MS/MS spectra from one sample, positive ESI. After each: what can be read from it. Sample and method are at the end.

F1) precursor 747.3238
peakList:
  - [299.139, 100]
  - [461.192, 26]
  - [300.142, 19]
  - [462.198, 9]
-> Tentatively C=CC1=C(C)C(=Cc2[nH]c(Cc3[nH]c(C=C4NC(=O)C(C)=C4C=C)c(C)c3CCC(=O)OCC3OC(O)C(O)C(O)C3O)c(CCC(=O)O)c2C)NC1=O or a related isomer (C39H46N4O11, [M+H]+). Estimated probability 0.52. tR 335 s.
Possible structures for C39H46N4O11 [M+H]+ (probability): 8% C=CC1=C(C)C(=Cc2[nH]c(Cc3[nH]c(C=C4NC(=O)C(C)=C4C=C)c(C)c3CCC(=O)OCC3OC(O)C(O)C(O)C3O)c(CCC(=O)O)c2C)NC1=O; 8% C=CC1=C(C)C(=Cc2[nH]c(Cc3[nH]c(C=C4NC(=O)C(C)=C4C=C)c(C)c3CCC(=O)O)c(CCC(=O)OC3OC(CO)C(O)C(O)C3O)c2C)NC1=O; 3% C=CC1=C(C)C(=Cc2[nH]c(Cc3[nH]c(C=C4NC(=O)C(C)=C4C=C)c(C)c3CCC(=O)O)c(CCC(=O)OC3C(O)OC(CO)C(O)C3O)c2C)NC1=O (in silico); 81% none of these

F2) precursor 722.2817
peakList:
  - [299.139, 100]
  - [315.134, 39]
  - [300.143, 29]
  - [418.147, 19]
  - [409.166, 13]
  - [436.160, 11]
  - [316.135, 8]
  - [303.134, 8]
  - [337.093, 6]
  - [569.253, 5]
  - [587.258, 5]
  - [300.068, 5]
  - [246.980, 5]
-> Formula candidates: C38H44NO13+ (100% of fragment height). tR 335 s.

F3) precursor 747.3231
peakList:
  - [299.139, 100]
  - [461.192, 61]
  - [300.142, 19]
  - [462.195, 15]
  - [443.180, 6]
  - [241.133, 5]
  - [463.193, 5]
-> Tentatively C=CC1=C(C)C(=Cc2[nH]c(Cc3[nH]c(C=C4NC(=O)C(C)=C4C=C)c(C)c3CCC(=O)OCC3OC(O)C(O)C(O)C3O)c(CCC(=O)O)c2C)NC1=O or a related isomer (C39H46N4O11, [M+H]+). Estimated probability 0.52. tR 336 s.
Possible structures for C39H46N4O11 [M+H]+ (probability): 8% C=CC1=C(C)C(=Cc2[nH]c(Cc3[nH]c(C=C4NC(=O)C(C)=C4C=C)c(C)c3CCC(=O)OCC3OC(O)C(O)C(O)C3O)c(CCC(=O)O)c2C)NC1=O; 8% C=CC1=C(C)C(=Cc2[nH]c(Cc3[nH]c(C=C4NC(=O)C(C)=C4C=C)c(C)c3CCC(=O)O)c(CCC(=O)OC3OC(CO)C(O)C(O)C3O)c2C)NC1=O; 3% C=CC1=C(C)C(=Cc2[nH]c(Cc3[nH]c(C=C4NC(=O)C(C)=C4C=C)c(C)c3CCC(=O)O)c(CCC(=O)OC3C(O)OC(CO)C(O)C3O)c2C)NC1=O (in silico); 81% none of these

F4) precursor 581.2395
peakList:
  - [581.238, 100, "C33H33N4O6+ (precursor)"]
  - [508.209, 83, "C32H30NO5+"]
  - [566.225, 27]
  - [509.212, 24]
  - [449.193, 24]
  - [299.141, 20]
  - [337.107, 18]
  - [285.117, 15]
  - [567.217, 13]
  - [297.124, 12, "C17H17N2O3+"]
  - [450.209, 12]
  - [522.233, 11]
  - [435.180, 11]
  - [510.224, 11, "C32H32NO5+"]
  - [568.238, 10]
  - [271.111, 10]
  - [287.138, 9]
  - [434.174, 8]
  - [495.196, 8, "C30H27N2O5+"]
  - [507.204, 8, "C30H27N4O4+"]
  - [283.106, 8]
  - [494.188, 8]
  - [523.234, 7, "C31H31N4O4+"]
  - [563.229, 7, "C33H31N4O5+"]
  - [493.190, 7, "C29H25N4O4+"]
  - [284.110, 7, "C20H14NO+"]
  - [558.015, 7]
  - [295.109, 7]
-> Likely formula C33H32N4O6 ([M+H]+, ion C33H33N4O6+). Class: Tetrapyrroles and derivatives. Estimated probability 0.77. tR 356 s.

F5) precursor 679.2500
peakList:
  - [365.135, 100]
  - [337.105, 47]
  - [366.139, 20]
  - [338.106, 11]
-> Formula candidates: C29H43O18+ (94% of fragment height). tR 366 s.

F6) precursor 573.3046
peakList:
  - [313.274, 100, "C19H37O3+"]
  - [314.276, 22]
  - [155.011, 11, "C3H8O5P+"]
  - [337.106, 9]
  - [239.237, 8, "C16H31O+"]
  - [365.135, 8]
  - [261.106, 6]
  - [173.021, 5, "C3H10O6P+"]
  - [261.039, 4]
-> Likely the lipid LPI 16:0 (C25H49O12P, [M+H]+). Estimated probability 0.88. tR 383 s.

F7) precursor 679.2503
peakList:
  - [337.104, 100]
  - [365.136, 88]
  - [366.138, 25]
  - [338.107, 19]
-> Ion formula probably C38H40NaO10+. Another ion of the same compound would help confirm this. Estimated probability 0.71. tR 395 s.

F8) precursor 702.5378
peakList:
  - [133.086, 100, "C6H13O3+"]
  - [177.114, 59, "C8H17O4+"]
  - [365.138, 43]
  - [702.535, 41, "C35H76NO12+ (precursor)"]
  - [685.518, 41, "C35H73O12+"]
  - [407.057, 38]
  - [89.061, 25, "C4H9O2+"]
  - [315.290, 25, "C19H39O3+"]
  - [85.101, 17, "C6H13+"]
  - [127.146, 16]
  - [71.088, 14, "C5H11+"]
-> Ion formula probably C35H76NO12+. Estimated probability 0.63. tR 436 s.
Possible structures for C35H72O12 [M+NH4]+ (probability): 34% CCCCCCCCCCCCCOCCOCCOCCOCCOCCOCCOCCOCCOCCOCCOCCO; 4% CC(C)CCCCCCCCCCOCCOCCOCCOCCOCCOCCOCCOCCOCCOCCOCCO; 62% none of these

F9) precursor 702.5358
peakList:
  - [133.087, 100, "C6H13O3+"]
  - [89.061, 46, "C4H9O2+"]
  - [702.534, 37, "C35H76NO12+ (precursor)"]
  - [177.112, 33, "C8H17O4+"]
  - [685.505, 31, "C35H73O12+"]
  - [407.055, 29]
  - [365.136, 23]
  - [221.143, 14]
  - [271.277, 11]
  - [503.307, 11, "C22H47O12+"]
  - [184.074, 10]
  - [113.132, 10, "C8H17+"]
  - [117.092, 10, "C6H13O2+"]
  - [699.435, 10]
-> Ion formula probably C35H76NO12+. Estimated probability 0.63. tR 438 s.
Possible structures for C35H72O12 [M+NH4]+ (probability): 34% CCCCCCCCCCCCCOCCOCCOCCOCCOCCOCCOCCOCCOCCOCCOCCO; 4% CC(C)CCCCCCCCCCOCCOCCOCCOCCOCCOCCOCCOCCOCCOCCOCCO; 62% none of these

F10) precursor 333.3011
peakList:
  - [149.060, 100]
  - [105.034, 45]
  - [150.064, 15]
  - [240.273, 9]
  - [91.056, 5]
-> Ion formula probably C19H41O4+. A better scan would help confirm this. tR 453 s.

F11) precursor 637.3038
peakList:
  - [581.243, 100, "C29H43O8P2+"]
  - [393.085, 40, "C15H23O8P2+"]
  - [637.305, 39, "C33H51O8P2+ (precursor)"]
  - [525.180, 34, "C25H35O8P2+"]
  - [582.247, 34]
  - [337.023, 29]
  - [147.117, 13, "C11H15+"]
  - [526.183, 11]
  - [583.249, 9]
  - [394.087, 7]
  - [469.120, 6, "C21H27O8P2+"]
  - [239.039, 5]
  - [338.030, 4]
-> Ion formula probably C33H51O8P2+. Estimated probability 0.58. tR 499 s.
Possible structures for C33H50O8P2 [M+H]+ (probability): 47% CC(C)(C)c1ccc(OP2(=O)OCC3(CO2)COP(=O)(Oc2ccc(C(C)(C)C)cc2C(C)(C)C)OC3)c(C(C)(C)C)c1; 53% none of these

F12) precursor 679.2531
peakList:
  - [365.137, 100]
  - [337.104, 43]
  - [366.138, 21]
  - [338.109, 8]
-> Formula candidates: C40H39O10+ (100% of fragment height). tR 501 s.

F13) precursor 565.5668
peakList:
  - [282.280, 100, "C18H36NO+"]
  - [310.312, 74, "C20H40NO+"]
  - [327.337, 25, "C20H43N2O+"]
  - [299.305, 19, "C18H39N2O+"]
  - [311.313, 15]
  - [283.280, 13]
  - [309.326, 11, "C20H41N2+"]
  - [281.295, 10, "C18H37N2+"]
  - [337.103, 10]
  - [300.290, 5, "C18H38NO2+"]
-> [M+H]+ of C36H72N2O2; probably N-[2-(hexadecanoylamino)ethyl]octadecanamide, CCCCCCCCCCCCCCCCCC(=O)NCCNC(=O)CCCCCCCCCCCCCCC or a near isomer. Class: Fatty Acyls. Estimated probability 0.73. tR 561 s.
Possible structures for C36H72N2O2 [M+H]+ (probability): 73% N-[2-(hexadecanoylamino)ethyl]octadecanamide, CCCCCCCCCCCCCCCCCC(=O)NCCNC(=O)CCCCCCCCCCCCCCC; 27% none of these

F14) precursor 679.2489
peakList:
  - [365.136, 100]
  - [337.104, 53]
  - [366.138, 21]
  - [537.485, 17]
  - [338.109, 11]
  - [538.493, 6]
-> Formula candidates: C29H43O18+ (72% of fragment height). tR 564 s.

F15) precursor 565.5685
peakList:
  - [282.280, 100, "C18H36NO+"]
  - [310.310, 91, "C20H40NO+"]
  - [299.308, 23, "C18H39N2O+"]
  - [327.339, 20, "C20H43N2O+"]
  - [311.311, 18]
  - [281.296, 16, "C18H37N2+"]
  - [283.281, 14]
  - [309.325, 10, "C20H41N2+"]
  - [337.099, 8]
  - [310.264, 8]
  - [565.576, 6]
  - [312.319, 5]
-> [M+H]+ of C36H72N2O2; probably N-[2-(hexadecanoylamino)ethyl]octadecanamide, CCCCCCCCCCCCCCCCCC(=O)NCCNC(=O)CCCCCCCCCCCCCCC or a near isomer. Class: Fatty Acyls. Estimated probability 0.73. tR 566 s.
Possible structures for C36H72N2O2 [M+H]+ (probability): 73% N-[2-(hexadecanoylamino)ethyl]octadecanamide, CCCCCCCCCCCCCCCCCC(=O)NCCNC(=O)CCCCCCCCCCCCCCC; 27% none of these

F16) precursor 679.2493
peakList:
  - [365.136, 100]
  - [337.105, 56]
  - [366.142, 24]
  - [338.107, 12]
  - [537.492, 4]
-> Formula candidates: C29H43O18+ (87% of fragment height). tR 595 s.

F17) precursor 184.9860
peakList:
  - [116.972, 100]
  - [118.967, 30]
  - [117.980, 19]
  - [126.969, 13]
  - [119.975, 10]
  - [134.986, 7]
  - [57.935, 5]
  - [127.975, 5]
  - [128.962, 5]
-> Likely inorganic or metal-containing ion. Estimated probability 0.80. tR 604 s.

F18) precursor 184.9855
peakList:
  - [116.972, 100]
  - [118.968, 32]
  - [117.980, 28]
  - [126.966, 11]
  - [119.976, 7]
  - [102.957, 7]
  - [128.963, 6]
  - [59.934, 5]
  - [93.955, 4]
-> Likely inorganic or metal-containing ion. Estimated probability 0.80. tR 610 s.

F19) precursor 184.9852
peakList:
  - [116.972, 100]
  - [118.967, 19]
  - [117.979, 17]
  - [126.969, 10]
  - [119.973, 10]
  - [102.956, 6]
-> Likely inorganic or metal-containing ion. Estimated probability 0.80. tR 615 s.

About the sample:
Organism or sample type: Homo sapiens
Acquired on: maXis
Preparation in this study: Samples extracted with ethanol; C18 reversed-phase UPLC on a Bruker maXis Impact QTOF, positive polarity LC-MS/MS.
Sample: clinical group: healthy late preterm infant; method: C18 RP-UPLC maXis Impact positive mode; material: feces
Accession: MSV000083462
